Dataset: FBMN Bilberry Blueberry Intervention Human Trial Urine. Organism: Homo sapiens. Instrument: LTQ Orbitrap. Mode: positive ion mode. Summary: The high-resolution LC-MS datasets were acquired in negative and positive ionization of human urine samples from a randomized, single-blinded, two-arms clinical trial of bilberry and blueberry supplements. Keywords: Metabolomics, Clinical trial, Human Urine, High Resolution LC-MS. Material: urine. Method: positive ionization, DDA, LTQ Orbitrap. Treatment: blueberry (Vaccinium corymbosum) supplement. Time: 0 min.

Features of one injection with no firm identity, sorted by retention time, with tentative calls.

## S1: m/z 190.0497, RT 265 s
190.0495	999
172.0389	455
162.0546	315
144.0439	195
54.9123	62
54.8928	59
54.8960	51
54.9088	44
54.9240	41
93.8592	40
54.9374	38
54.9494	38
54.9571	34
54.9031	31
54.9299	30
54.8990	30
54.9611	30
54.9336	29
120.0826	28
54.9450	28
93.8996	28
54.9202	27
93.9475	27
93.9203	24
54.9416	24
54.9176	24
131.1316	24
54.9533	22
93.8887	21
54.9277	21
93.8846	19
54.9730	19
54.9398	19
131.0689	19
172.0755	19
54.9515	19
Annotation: Ion C10H8NO3+, likely [M+H]+ of C10H7NO3; structure open. Estimated probability 0.86.
Annotated peaks: m/z 144.0439 C9H6NO+ loss of CH2O2; m/z 162.0546 C9H8NO2+ loss of CO; m/z 172.0389 C10H6NO2+ loss of H2O; m/z 190.0495 C10H8NO3+ (precursor)
Ranked candidates for C10H7NO3 [M+H]+: Kynurenic acid, O=C(O)c1cc(=O)c2ccccc2[nH]1, p=0.18; 1-hydroxy-1-benzazepine-2,5-dione, O=c1ccc(=O)n(O)c2ccccc12, p=0.03; not listed, p=0.79

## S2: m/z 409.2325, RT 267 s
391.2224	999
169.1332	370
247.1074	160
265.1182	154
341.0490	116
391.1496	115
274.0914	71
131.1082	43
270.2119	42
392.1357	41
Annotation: Ion C21H33N2O6+, likely [M+H]+ of C21H32N2O6; structure open. Estimated probability 0.81.
Annotated peaks: m/z 169.1332 C9H17N2O+; m/z 247.1074 C13H15N2O3+; m/z 265.1182 C13H17N2O4+; m/z 391.2224 C21H31N2O5+ loss of H2O

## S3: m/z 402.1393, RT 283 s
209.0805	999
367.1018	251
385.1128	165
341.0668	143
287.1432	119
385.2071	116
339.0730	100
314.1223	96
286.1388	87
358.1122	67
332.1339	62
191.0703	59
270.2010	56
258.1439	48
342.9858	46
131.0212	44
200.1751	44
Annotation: Ion C17H24NO10+, likely [M+NH4]+ of C17H20O10; structure open. Estimated probability 0.81.
Annotated peaks: m/z 191.0703 C11H11O3+; m/z 209.0805 C11H13O4+; m/z 314.1223 C14H20NO7+ loss of C3H4O3; m/z 332.1339 C14H22NO8+ loss of C3H2O2; m/z 358.1122 C15H20NO9+ loss of C2H4O; m/z 367.1018 C17H19O9+ loss of H2O + NH3; m/z 385.1128 C17H21O10+ loss of NH3

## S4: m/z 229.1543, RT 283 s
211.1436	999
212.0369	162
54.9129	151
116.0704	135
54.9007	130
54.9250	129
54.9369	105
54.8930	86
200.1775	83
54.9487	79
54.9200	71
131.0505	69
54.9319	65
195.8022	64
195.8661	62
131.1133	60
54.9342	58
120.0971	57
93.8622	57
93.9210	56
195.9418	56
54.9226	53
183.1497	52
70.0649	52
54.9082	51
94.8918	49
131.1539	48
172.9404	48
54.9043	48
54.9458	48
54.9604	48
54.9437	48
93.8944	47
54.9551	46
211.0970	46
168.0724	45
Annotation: Tentative composition C11H21N2O3+. Estimated probability 0.83.
Annotated peaks: m/z 70.0649 C4H8N+; m/z 116.0704 C5H10NO2+; m/z 131.1539 C7H19N2+ loss of C4H2O3; m/z 183.1497 C10H19N2O+ loss of CH2O2; m/z 211.1436 C11H19N2O2+ loss of H2O

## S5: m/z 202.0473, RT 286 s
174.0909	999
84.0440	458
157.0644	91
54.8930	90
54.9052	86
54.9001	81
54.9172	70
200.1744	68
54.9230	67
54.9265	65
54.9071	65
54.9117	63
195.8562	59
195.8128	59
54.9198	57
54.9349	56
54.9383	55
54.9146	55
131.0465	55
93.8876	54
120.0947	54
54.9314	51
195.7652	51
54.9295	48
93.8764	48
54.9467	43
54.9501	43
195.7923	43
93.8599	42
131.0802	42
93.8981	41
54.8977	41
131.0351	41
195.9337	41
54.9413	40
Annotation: The ion is C9H9NNaO3+. This ion alone may not settle the call. Some main peaks are unassigned, so the spectrum may be mixed.

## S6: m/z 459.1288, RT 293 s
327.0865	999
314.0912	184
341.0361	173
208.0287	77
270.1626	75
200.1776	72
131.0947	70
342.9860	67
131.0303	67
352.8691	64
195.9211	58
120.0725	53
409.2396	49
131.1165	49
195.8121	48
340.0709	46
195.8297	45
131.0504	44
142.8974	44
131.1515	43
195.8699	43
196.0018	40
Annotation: Ion C16H23N6O8S+, likely [M+H]+ of C16H22N6O8S; structure open. Estimated probability 0.74.
Annotated peaks: m/z 208.0287 C7H6N5OS+; m/z 314.0912 C11H16N5O4S+; m/z 327.0865 C11H15N6O4S+; m/z 340.0709 C12H14N5O5S+
Ranked candidates for C16H22N6O8S [M+H]+: CSc1nc(NC(=O)NC(C(=O)O)C(C)O)c2ncn(C3OC(CO)C(O)C3O)c2n1, p=0.38; CSc1nc(NC(=O)NC(C(=O)O)C(C)O)c2ncn(C3(O)COC(CO)C3O)c2n1, p=0.04; CSc1nc(NC(=O)NC(C(=O)O)C(C)O)c2ncn(C3(CO)OCC(O)C3O)c2n1, p=0.03; not listed, p=0.55

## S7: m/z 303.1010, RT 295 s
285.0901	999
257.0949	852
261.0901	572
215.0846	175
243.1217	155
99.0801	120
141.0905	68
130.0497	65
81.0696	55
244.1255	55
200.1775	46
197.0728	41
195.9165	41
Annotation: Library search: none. Ranked ion formulas (unconfirmed): C20H15O3+, score 0.63; C12H19N2O5S+, score 0.37. Assuming C20H15O3+: fragments: 285.0901 C20H13O2+, 261.0901 C18H13O2+, 257.0949 C19H13O+, 215.0846 C17H11+. Precursor loses H2O to 285.0901, C2H2O to 261.0901, CH2O2 to 257.0949.

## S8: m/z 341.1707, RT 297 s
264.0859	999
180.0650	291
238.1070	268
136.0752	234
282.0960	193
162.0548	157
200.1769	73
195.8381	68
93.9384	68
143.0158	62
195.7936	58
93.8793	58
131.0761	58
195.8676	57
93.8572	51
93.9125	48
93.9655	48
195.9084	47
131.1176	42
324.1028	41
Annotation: Ion C16H25N2O6+, likely [M+H]+ of C16H24N2O6; structure open. Estimated probability 0.77.
Annotated peaks: m/z 131.1176 C6H15N2O+; m/z 136.0752 C8H10NO+; m/z 162.0548 C9H8NO2+; m/z 180.0650 C9H10NO3+; m/z 238.1070 C12H16NO4+; m/z 264.0859 C13H14NO5+ loss of C3H11NO; m/z 282.0960 C13H16NO6+ loss of C3H9N

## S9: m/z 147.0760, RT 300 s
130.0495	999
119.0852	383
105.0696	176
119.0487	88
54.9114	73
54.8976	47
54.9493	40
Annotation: [M+H]+ of C5H10N2O3, probably Glutamine, NC(=O)CCC(N)C(=O)O. Estimated probability 0.74.
Annotated peaks: m/z 130.0495 C5H8NO3+ loss of NH3
Ranked candidates for C5H10N2O3 [M+H]+: Glutamine, NC(=O)CCC(N)C(=O)O, p=0.74; not listed, p=0.26

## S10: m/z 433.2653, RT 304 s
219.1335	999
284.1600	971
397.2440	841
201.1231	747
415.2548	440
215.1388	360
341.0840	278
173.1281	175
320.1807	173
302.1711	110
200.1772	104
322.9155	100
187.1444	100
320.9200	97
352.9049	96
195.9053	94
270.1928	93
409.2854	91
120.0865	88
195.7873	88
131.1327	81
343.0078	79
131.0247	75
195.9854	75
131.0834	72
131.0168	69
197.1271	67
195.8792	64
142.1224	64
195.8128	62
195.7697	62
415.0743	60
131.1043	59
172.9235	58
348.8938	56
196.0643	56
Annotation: Ion C19H37N4O7+, likely [M+H]+ of C19H36N4O7; structure open. Estimated probability 0.89.
Annotated peaks: m/z 142.1224 C8H16NO+; m/z 173.1281 C8H17N2O2+; m/z 187.1444 C9H19N2O2+; m/z 197.1271 C10H17N2O2+; m/z 201.1231 C9H17N2O3+; m/z 215.1388 C10H19N2O3+; m/z 219.1335 C9H19N2O4+; m/z 284.1600 C13H22N3O4+; m/z 302.1711 C13H24N3O5+; m/z 320.1807 C13H26N3O6+; m/z 397.2440 C19H33N4O5+ loss of 2 H2O; m/z 415.2548 C19H35N4O6+ loss of H2O

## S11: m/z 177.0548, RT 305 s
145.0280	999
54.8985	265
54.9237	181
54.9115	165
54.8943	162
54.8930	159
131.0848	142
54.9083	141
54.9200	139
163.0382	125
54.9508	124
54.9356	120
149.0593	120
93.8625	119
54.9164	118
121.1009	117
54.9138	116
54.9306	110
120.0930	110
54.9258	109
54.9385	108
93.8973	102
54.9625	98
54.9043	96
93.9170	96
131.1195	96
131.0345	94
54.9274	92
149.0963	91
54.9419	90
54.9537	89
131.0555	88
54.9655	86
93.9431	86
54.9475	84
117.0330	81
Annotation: Tentative composition C10H9O3+. Some main peaks are unassigned, so the spectrum may be mixed.

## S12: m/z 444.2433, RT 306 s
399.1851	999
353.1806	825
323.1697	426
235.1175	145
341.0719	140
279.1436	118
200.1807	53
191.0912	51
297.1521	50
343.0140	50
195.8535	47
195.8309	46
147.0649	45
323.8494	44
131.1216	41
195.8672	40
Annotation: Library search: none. Ranked ion formulas (unconfirmed): C18H38NO11+, score 0.55. Assuming C18H38NO11+: fragments: 399.1851 C16H31O11+, 353.1806 C15H29O9+, 323.1697 C14H27O8+, 279.1436 C12H23O7+, 235.1175 C10H19O6+, 191.0912 C8H15O5+, 147.0649 C6H11O4+. Precursor loses C2H7N to 399.1851, C3H9NO2 to 353.1806.

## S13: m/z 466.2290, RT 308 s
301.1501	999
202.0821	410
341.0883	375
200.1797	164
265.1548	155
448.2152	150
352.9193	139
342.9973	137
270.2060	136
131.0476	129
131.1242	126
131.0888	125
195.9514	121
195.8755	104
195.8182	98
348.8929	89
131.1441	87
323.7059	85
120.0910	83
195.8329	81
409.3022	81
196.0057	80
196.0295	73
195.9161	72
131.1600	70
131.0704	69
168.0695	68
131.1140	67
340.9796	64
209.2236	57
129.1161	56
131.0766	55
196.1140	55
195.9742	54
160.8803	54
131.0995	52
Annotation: Ion C21H32N5O7+, likely [M+H]+ of C21H31N5O7; structure open. A better scan would help confirm this. Estimated probability 0.92.
Annotated peaks: m/z 131.0476 C7H5N3+•; m/z 131.0704 C6H11O3+; m/z 202.0821 C7H12N3O4+; m/z 265.1548 C14H21N2O3+; m/z 270.2060 C15H28NO3+; m/z 301.1501 C12H21N4O5+

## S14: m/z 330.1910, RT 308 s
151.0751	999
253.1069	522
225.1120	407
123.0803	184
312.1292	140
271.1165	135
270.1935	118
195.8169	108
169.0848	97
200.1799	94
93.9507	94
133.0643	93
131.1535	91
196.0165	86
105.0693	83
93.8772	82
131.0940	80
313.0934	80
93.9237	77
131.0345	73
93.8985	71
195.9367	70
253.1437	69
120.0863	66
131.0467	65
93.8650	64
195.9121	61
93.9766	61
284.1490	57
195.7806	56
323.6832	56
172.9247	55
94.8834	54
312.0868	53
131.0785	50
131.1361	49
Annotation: Tentative composition C16H28NO6+. Estimated probability 0.89.
Annotated peaks: m/z 105.0693 C8H9+; m/z 123.0803 C8H11O+; m/z 131.0345 C5H7O4+; m/z 133.0643 C9H9O+; m/z 151.0751 C9H11O2+; m/z 169.0848 C9H13O3+; m/z 225.1120 C12H17O4+; m/z 253.1069 C13H17O5+ loss of C3H11NO; m/z 253.1437 C14H21O4+ loss of C2H7NO2; m/z 271.1165 C13H19O6+ loss of C3H9N; m/z 284.1490 C14H22NO5+ loss of C2H6O

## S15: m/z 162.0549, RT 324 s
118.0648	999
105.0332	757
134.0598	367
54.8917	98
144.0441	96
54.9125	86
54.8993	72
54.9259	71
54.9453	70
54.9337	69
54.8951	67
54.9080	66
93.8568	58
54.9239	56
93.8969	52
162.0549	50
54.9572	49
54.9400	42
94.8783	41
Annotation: Ion C9H8NO2+, likely [M+H]+ of C9H7NO2; structure open. Estimated probability 0.85.
Annotated peaks: m/z 105.0332 C7H5O+ loss of C2H3NO; m/z 118.0648 C8H8N+ loss of CO2; m/z 134.0598 C8H8NO+ loss of CO; m/z 144.0441 C9H6NO+ loss of H2O; m/z 162.0549 C9H8NO2+ (precursor)

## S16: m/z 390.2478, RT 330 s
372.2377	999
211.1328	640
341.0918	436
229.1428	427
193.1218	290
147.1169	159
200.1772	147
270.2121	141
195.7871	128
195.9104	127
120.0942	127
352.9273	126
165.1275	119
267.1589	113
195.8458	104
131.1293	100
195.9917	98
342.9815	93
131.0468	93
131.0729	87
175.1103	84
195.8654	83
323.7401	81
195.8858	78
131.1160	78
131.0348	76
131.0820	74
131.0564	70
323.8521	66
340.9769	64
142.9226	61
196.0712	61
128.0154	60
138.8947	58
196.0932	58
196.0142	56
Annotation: Ion C19H36NO7+, likely [M+H]+ of C19H35NO7; structure open. Estimated probability 0.71.
Annotated peaks: m/z 147.1169 C11H15+; m/z 165.1275 C11H17O+; m/z 193.1218 C12H17O2+; m/z 211.1328 C12H19O3+; m/z 229.1428 C12H21O4+; m/z 372.2377 C19H34NO6+ loss of H2O
